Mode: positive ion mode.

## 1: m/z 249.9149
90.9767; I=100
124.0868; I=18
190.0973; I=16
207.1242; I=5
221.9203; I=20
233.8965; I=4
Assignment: Reads as inorganic or metal-containing ion. This scan alone may not settle the call. (p = 0.78). Retention time: 5.8 min.

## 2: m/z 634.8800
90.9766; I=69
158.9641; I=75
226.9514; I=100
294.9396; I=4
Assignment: Reads as inorganic or metal-containing ion. (p = 0.80). Retention time: 5.8 min.

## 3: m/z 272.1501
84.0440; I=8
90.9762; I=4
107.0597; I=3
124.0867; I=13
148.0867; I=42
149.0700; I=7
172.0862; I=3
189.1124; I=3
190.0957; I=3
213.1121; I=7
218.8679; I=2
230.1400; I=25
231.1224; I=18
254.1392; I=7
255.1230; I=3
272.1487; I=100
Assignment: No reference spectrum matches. No formula scored well. Mass differences fit H2O to 254.1392, C2H2O to 230.1400. Retention time: 5.9 min.

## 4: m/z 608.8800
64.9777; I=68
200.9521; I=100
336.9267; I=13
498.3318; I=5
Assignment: Reads as inorganic or metal-containing ion. (p = 0.80). Retention time: 5.9 min.

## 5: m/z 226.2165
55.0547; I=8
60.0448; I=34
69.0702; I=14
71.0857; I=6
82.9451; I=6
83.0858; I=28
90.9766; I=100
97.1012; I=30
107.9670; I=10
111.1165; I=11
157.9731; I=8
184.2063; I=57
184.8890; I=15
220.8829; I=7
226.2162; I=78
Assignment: Tentative composition C14H28NO+. (p = 0.57). Retention time: 5.9 min.
Peaks: 55.0547 = C4H7+ loss of C10H21NO; 60.0448 = C2H6NO+ loss of C12H22; 69.0702 = C5H9+ loss of C9H19NO; 71.0857 = C5H11+ loss of C9H17NO; 83.0858 = C6H11+ loss of C8H17NO; 97.1012 = C7H13+ loss of C7H15NO; 111.1165 = C8H15+ loss of C6H13NO; 184.2063 = C12H26N+ loss of C2H2O; 226.2162 = C14H28NO+ precursor

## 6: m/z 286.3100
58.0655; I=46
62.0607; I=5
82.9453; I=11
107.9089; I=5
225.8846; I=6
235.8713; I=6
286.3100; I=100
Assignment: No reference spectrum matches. Formula candidates: C18H40NO+ (score 0.51, explains 46%). If C18H40NO+: fragments: 62.0607 C2H8NO+, 58.0655 C3H8N+. Retention time: 5.9 min.

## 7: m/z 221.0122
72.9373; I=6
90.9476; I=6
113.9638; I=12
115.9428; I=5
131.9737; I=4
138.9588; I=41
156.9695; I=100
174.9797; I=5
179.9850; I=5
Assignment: Reads as inorganic or metal-containing ion. (p = 0.80). Retention time: 5.9 min.

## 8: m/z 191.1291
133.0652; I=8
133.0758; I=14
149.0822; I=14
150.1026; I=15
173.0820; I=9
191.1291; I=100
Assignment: Tentative composition C10H15N4+. (p = 0.83). Retention time: 5.9 min.
Peaks: 133.0758 = C8H9N2+ loss of C2H6N2; 149.0822 = C7H9N4+ loss of C3H6; 150.1026 = C8H12N3+ loss of C2H3N; 191.1291 = C10H15N4+ precursor

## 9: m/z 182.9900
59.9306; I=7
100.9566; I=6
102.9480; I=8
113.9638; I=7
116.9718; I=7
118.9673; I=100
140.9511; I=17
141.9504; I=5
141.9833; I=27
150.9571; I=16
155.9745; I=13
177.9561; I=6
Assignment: Reads as inorganic or metal-containing ion. (p = 0.80). Retention time: 6.0 min.

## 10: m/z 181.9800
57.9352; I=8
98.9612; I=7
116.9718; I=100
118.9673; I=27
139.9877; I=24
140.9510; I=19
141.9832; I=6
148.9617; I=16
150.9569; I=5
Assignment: Reads as inorganic or metal-containing ion. (p = 0.80). Retention time: 6.0 min.

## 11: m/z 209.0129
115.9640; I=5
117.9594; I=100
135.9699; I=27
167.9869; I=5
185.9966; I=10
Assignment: Reads as inorganic or metal-containing ion. (p = 0.80). Retention time: 6.0 min.

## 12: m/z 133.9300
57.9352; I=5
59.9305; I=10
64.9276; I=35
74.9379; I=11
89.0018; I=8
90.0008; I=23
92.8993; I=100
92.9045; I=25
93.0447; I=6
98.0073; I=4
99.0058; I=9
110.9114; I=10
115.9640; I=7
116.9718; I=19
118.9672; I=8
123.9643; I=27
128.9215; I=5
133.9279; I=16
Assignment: Reads as inorganic or metal-containing ion. (p = 0.80). Retention time: 6.0 min.

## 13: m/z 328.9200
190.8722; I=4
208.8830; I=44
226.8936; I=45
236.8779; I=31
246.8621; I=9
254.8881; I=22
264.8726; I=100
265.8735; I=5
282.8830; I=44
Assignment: Reads as inorganic or metal-containing ion. (p = 0.80). Retention time: 6.0 min.

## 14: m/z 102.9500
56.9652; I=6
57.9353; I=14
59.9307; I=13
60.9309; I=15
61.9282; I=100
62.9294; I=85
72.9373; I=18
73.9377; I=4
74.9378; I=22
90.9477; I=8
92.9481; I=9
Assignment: Reads as inorganic or metal-containing ion. (p = 0.80). Retention time: 6.1 min.

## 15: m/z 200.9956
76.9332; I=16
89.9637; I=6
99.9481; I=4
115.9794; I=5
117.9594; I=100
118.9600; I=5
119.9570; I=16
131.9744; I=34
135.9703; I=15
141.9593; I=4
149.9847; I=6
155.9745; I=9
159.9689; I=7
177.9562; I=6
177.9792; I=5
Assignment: Reads as inorganic or metal-containing ion. (p = 0.80). Retention time: 6.1 min.

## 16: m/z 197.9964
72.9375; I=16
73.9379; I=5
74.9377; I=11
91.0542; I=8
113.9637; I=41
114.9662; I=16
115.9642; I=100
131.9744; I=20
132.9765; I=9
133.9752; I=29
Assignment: Reads as inorganic or metal-containing ion. (p = 0.80). Retention time: 6.1 min.

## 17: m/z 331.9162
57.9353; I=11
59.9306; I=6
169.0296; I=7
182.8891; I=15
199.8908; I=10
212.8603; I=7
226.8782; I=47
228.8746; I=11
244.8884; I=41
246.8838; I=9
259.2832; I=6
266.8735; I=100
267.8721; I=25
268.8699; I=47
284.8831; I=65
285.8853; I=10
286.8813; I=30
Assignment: Reads as inorganic or metal-containing ion. (p = 0.80). Retention time: 6.1 min.

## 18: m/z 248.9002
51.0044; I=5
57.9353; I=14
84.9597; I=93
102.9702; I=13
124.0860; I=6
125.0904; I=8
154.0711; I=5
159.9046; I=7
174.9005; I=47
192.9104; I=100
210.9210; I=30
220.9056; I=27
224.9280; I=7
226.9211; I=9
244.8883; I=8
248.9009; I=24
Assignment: Reads as inorganic or metal-containing ion. (p = 0.80). Retention time: 6.3 min.

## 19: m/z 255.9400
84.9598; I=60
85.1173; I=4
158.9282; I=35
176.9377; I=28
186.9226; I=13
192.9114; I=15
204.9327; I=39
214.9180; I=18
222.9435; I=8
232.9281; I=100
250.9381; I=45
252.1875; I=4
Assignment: Reads as inorganic or metal-containing ion. (p = 0.80). Retention time: 6.3 min.

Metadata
Instrument: Q Exactive
Method: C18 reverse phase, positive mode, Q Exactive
Run type: blank
Title: ONR Primary - Stool
Accession: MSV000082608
